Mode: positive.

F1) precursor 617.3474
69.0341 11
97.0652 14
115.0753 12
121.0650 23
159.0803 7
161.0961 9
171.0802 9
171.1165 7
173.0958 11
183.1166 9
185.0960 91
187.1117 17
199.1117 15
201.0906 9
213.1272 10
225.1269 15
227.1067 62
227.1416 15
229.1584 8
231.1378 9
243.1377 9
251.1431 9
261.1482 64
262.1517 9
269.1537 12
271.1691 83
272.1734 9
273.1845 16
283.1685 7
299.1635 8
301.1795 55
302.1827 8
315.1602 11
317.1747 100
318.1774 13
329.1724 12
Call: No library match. Formula: undetermined. By mass alone: 171.1165 C13H15+, 121.0650 C8H9O+, 115.0753 C6H11O2+, 97.0652 C6H9O+, 69.0341 C4H5O+. Eluted at 5.3 min.

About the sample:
Source: Euphorbiaceae
Instrument: Q-Exactive Plus
Preparation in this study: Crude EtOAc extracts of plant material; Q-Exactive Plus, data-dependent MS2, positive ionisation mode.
Sample: setting: New Caledonia; material: plant crude extract; method: Q-Exactive Plus, ddMS2, positive mode; extract: ethyl acetate
Project: New Caledonian Euphorbiaceae part1
